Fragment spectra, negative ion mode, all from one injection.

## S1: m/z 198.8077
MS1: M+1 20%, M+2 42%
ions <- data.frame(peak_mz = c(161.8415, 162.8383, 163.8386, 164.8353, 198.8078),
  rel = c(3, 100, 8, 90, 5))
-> Likely inorganic or metal-containing ion. Confidence 0.80. tR 7.3 min. Collision energy 40.

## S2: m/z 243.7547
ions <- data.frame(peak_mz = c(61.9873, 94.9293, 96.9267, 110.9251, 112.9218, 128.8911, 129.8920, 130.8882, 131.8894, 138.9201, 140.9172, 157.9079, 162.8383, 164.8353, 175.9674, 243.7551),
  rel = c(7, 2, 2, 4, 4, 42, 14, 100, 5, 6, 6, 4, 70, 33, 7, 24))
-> Likely inorganic or metal-containing ion. Confidence 0.80. tR 7.3 min. Collision energy 40.

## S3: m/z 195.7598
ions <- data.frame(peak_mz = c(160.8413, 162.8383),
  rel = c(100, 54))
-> Likely inorganic or metal-containing ion. Confidence 0.80. The spectrum may be mixed. tR 7.3 min. Collision energy 40.

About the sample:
Source: Homo sapiens
Instrument: Thermo Q Exactive HF-X Orbitrap
Study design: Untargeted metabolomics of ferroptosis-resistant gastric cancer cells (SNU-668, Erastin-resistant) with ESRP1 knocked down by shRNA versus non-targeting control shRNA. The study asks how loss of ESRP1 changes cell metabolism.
Strain: SNU-668 Erastin-resistant
Material: gastric cancer cells
Method: negative ion mode
Genotype: non-targeting control shRNA
This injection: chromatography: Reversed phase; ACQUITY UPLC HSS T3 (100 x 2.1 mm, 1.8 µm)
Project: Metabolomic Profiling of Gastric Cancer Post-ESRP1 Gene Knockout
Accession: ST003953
